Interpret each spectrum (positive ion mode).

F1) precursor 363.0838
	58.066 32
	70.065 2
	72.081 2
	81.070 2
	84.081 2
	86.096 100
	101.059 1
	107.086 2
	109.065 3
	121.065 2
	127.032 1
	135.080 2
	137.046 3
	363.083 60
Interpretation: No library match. Ranked ion formulas (unconfirmed): C17H19N2O3S2+, score 0.25. Low-mass fragments fit 86.096 C5H12N+, 58.066 C3H8N+. tR 2.9 min.

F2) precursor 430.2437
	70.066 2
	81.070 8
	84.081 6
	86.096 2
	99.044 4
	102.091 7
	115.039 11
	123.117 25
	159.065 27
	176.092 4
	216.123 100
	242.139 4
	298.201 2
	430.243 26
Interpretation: [M+H]+ of C21H35NO8, probably COC(=O)CCC(=O)OCCN1C(C)(C)CC(OC(=O)CCC(=O)OC)CC1(C)C. tR 3.2 min.
Possible structures for C21H35NO8 [M+H]+ (probability): 0.77 COC(=O)CCC(=O)OCCN1C(C)(C)CC(OC(=O)CCC(=O)OC)CC1(C)C | 0.23 something else
Peak formulas, by exact mass: m/z 81.070 C6H9+ | m/z 84.081 C5H10N+ tetrahydropyridinium (piperidine type) | m/z 99.044 C5H7O2+ | m/z 102.091 C5H12NO+ | m/z 115.039 C5H7O3+ | m/z 123.117 C9H15+ | m/z 159.065 C7H11O4+ | m/z 176.092 C7H14NO4+ | m/z 216.123 C10H18NO4+ | m/z 242.139 C12H20NO4+ (C9H16O4 lost) | m/z 430.243 precursor

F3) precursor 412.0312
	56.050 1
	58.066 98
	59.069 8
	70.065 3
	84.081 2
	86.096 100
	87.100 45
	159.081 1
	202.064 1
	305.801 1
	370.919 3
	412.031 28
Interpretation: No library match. No formula scored well. Low-mass fragments fit 86.096 C5H12N+, 58.066 C3H8N+. tR 2.2 min.

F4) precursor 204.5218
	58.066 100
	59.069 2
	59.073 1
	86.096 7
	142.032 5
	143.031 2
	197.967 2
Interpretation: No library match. No formula scored well. tR 2.1 min.

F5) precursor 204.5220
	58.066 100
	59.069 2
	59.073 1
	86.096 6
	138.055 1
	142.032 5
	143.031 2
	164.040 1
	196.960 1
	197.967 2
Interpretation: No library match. No formula scored well. tR 2.9 min.

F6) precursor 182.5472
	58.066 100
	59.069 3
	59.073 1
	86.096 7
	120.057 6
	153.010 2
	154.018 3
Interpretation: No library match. No formula scored well. tR 2.2 min.

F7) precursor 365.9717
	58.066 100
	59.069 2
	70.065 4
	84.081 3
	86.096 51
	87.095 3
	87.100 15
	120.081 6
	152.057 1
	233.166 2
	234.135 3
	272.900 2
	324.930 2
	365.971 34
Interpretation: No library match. No formula scored well. Low-mass fragments fit 120.081 C8H10N+, 86.096 C5H12N+, 58.066 C3H8N+. tR 2.2 min.

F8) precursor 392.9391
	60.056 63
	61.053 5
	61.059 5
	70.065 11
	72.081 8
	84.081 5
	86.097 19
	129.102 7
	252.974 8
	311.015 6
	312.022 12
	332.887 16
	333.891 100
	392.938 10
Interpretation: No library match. No formula scored well. Low-mass fragments fit 129.102 C6H13N2O+, 86.097 C5H12N+, 84.081 C5H10N+, 72.081 C4H10N+, 70.065 C4H8N+. tR 2.7 min.

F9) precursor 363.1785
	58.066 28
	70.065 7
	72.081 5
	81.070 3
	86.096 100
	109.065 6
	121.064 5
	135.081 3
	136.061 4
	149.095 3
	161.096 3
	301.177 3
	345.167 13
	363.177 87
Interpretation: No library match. No formula scored well. Losses from the precursor: H2O to 345.167. Low-mass fragments fit 109.065 C7H9O+, 86.096 C5H12N+, 70.065 C4H8N+, 58.066 C3H8N+. tR 3.1 min.

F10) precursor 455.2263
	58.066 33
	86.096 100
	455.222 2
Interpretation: C22H32N4NaO5+; most likely C22H32N4O5 as [M+Na]+. No structure assigned. This ion alone may not settle the call. tR 2.7 min.
Peak formulas, by exact mass: m/z 58.066 C3H8N+ | m/z 86.096 C5H12N+ | m/z 455.222 precursor

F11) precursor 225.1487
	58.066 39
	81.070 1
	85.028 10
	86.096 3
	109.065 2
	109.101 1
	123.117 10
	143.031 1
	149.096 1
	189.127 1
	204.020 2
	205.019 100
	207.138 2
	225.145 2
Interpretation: The ion is C13H21O3+. This scan alone may not settle the call. Much of the strong signal is not assigned to this ion. tR 2.7 min.

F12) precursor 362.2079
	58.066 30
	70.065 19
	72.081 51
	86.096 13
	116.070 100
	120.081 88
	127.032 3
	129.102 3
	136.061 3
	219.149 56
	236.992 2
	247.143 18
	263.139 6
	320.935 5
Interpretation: [M+H]+ of C19H27N3O4; a weak lead is Val-Phe-Pro, CC(C)C(N)C(=O)NC(Cc1ccccc1)C(=O)N1CCCC1C(=O)O or something close to it. tR 2.6 min.
Possible structures for C19H27N3O4 [M+H]+ (probability): 0.43 Val-Phe-Pro, CC(C)C(N)C(=O)NC(Cc1ccccc1)C(=O)N1CCCC1C(=O)O | 0.57 something else
Peak formulas, by exact mass: m/z 58.066 C3H8N+ | m/z 70.065 C4H8N+ | m/z 72.081 C4H10N+ | m/z 86.096 C5H12N+ | m/z 116.070 C5H10NO2+ | m/z 120.081 C8H10N+ | m/z 219.149 C13H19N2O+ (C6H9NO3 lost) | m/z 247.143 C14H19N2O2+ (C5H9NO2 lost) | m/z 263.139 C14H19N2O3+ (C5H9NO lost)

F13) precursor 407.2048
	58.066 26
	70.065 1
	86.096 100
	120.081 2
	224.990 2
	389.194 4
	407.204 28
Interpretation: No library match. Ranked ion formulas (unconfirmed): C21H26F3N4O+, score 0.75. If right, neutral C21H25F3N4O, [M+H]+. Under C21H26F3N4O+: peaks explained: 389.194 C21H24F3N4+, 86.096 C5H12N+, 58.066 C3H8N+. tR 3.1 min.

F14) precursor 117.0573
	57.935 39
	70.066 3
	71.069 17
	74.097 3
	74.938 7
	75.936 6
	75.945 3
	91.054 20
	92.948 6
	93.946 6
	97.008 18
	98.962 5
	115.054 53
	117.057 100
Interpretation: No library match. No formula scored well. tR 3.0 min.

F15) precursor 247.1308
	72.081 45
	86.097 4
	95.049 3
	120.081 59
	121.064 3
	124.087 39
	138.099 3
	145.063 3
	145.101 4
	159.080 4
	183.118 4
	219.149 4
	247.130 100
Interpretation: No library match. No formula scored well. Low-mass fragments fit 124.087 C6H10N3+, 121.064 C8H9O+, 95.049 C6H7O+, 86.097 C5H12N+, 72.081 C4H10N+. tR 2.7 min.

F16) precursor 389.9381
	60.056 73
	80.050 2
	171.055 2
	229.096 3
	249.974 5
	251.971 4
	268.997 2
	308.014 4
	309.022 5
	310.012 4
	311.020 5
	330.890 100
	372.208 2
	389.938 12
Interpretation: Ion formula probably C11H12Br2N5O+. What was isolated is the M+2 isotope of that ion. tR 2.7 min.

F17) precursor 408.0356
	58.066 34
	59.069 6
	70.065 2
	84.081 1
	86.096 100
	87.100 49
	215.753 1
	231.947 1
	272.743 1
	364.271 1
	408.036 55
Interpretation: C15H25Br2N2O+; most likely C15H24Br2N2O as [M+H]+. No structure assigned. What was isolated is the M+1 isotope of that ion. tR 2.2 min.

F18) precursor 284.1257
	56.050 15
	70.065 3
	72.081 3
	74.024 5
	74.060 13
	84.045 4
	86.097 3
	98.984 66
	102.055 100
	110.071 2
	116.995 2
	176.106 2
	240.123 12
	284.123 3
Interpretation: C10H23NO6P+; most likely C10H22NO6P as [M+H]+. No structure assigned. tR 2.3 min.
Possible structures for C10H22NO6P [M+H]+ (probability): 0.15 CCCCCCOP(=O)(O)OCCC(N)C(=O)O (in silico) | 0.85 something else
Peak formulas, by exact mass: m/z 56.050 C3H6N+ | m/z 74.024 C2H4NO2+ | m/z 74.060 C3H8NO+ | m/z 84.045 C4H6NO+ | m/z 98.984 H4O4P+ (C10H19NO2 lost) | m/z 102.055 C4H8NO2+ (C6H15O4P lost) | m/z 284.123 precursor

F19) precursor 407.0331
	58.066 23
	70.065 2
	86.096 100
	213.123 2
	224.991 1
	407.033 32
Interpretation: C15H25Br2N2O+; most likely C15H24Br2N2O as [M+H]+. No structure assigned. Class: Benzene and substituted derivatives. tR 3.0 min.
Possible structures for C15H24Br2N2O [M+H]+ (probability): 0.46 Aplysamine-1, CN(C)CCCOc1c(Br)cc(CCN(C)C)cc1Br | 0.03 CNCCCc1cc(Br)c(OCCCN(C)C)c(Br)c1 (in silico) | 0.51 something else
Peak formulas, by exact mass: m/z 58.066 C3H8N+ | m/z 86.096 C5H12N+ | m/z 407.033 precursor

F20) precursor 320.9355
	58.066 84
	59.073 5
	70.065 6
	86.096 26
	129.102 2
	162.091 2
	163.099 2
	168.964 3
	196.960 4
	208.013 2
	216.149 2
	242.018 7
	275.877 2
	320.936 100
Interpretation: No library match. No formula scored well. Low-mass fragments fit 86.096 C5H12N+, 70.065 C4H8N+, 58.066 C3H8N+. tR 2.2 min.

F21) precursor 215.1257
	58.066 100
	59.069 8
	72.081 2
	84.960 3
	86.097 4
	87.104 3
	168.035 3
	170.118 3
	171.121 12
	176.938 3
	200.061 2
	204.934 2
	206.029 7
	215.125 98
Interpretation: Likely inorganic or metal-containing ion. This scan alone may not settle the call. tR 2.2 min.

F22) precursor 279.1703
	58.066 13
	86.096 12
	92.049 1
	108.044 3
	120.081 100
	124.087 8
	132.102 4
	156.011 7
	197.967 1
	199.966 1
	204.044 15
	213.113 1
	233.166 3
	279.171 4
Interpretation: [M+H]+ of C15H22N2O3; a weak lead is H-Phe-Leu-OH, CC(C)CC(NC(=O)C(N)Cc1ccccc1)C(=O)O or something close to it. Class: Carboxylic acids and derivatives. tR 2.5 min.
Peak formulas, by exact mass: m/z 58.066 C3H8N+ | m/z 86.096 C5H12N+ (C10H11NO3 lost) | m/z 120.081 C8H10N+ (C7H13NO3 lost) | m/z 132.102 C6H14NO2+ (C9H9NO lost) | m/z 279.171 precursor

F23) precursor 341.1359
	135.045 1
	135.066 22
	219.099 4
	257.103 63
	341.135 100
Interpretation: C16H17N6O3+; most likely C16H16N6O3 as [M+H]+. No structure assigned. tR 3.1 min.
Possible structures for C16H16N6O3 [M+H]+ (probability): 0.14 clathridimine, CN1C(=N)NC(=Nc2nc(Cc3ccc4c(c3)OCO4)cn2C)C1=O | 0.05 Cc1noc(CNc2ncc(Cc3ccc4c(c3)OCO4)c(N)n2)n1 (in silico) | 0.81 something else
Peak formulas, by exact mass: m/z 135.066 C6H7N4+ | m/z 219.099 C9H11N6O+ (C7H6O2 lost) | m/z 257.103 C13H13N4O2+ (C3H4N2O lost) | m/z 341.135 precursor

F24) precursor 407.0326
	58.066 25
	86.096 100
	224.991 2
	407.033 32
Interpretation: C15H25Br2N2O+; most likely C15H24Br2N2O as [M+H]+. No structure assigned. Class: Benzene and substituted derivatives. tR 2.2 min.
Possible structures for C15H24Br2N2O [M+H]+ (probability): 0.46 Aplysamine-1, CN(C)CCCOc1c(Br)cc(CCN(C)C)cc1Br | 0.03 CNCCCc1cc(Br)c(OCCCN(C)C)c(Br)c1 (in silico) | 0.51 something else
Peak formulas, by exact mass: m/z 58.066 C3H8N+ | m/z 86.096 C5H12N+ | m/z 407.033 precursor

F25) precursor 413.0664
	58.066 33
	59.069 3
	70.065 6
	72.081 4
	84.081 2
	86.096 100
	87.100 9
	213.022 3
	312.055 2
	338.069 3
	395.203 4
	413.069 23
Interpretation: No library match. Ranked ion formulas (unconfirmed): C18H19Cl2N2O5+, score 0.13. Low-mass fragments fit 86.096 C5H12N+, 70.065 C4H8N+, 58.066 C3H8N+. tR 2.8 min.

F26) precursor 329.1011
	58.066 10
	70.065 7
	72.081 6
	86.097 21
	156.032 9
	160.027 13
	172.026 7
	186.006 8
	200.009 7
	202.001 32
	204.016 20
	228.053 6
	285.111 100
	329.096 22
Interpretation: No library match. No formula scored well. Losses from the precursor: CO2 to 285.111. Low-mass fragments fit 86.097 C5H12N+, 72.081 C4H10N+, 70.065 C4H8N+, 58.066 C3H8N+. tR 2.9 min.

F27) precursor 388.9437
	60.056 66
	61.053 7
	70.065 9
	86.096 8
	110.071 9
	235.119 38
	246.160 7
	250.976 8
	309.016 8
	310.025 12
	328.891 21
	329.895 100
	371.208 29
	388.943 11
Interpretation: The ion is C11H12Br2N5O+. What was isolated is the M+1 isotope of that ion. tR 2.7 min.

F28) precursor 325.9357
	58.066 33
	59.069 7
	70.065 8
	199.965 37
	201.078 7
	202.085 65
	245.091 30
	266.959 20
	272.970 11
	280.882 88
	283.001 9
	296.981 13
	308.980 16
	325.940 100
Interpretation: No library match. No formula scored well. Low-mass fragments fit 70.065 C4H8N+, 58.066 C3H8N+. tR 2.2 min.

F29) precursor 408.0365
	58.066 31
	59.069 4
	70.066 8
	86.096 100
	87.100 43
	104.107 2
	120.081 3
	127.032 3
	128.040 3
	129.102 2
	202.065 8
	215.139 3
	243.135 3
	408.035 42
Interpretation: C15H25Br2N2O+; most likely C15H24Br2N2O as [M+H]+. No structure assigned. What was isolated is the M+1 isotope of that ion. tR 2.9 min.

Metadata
Source given for the study: environmental samples
Instrument: Q Exactive
Study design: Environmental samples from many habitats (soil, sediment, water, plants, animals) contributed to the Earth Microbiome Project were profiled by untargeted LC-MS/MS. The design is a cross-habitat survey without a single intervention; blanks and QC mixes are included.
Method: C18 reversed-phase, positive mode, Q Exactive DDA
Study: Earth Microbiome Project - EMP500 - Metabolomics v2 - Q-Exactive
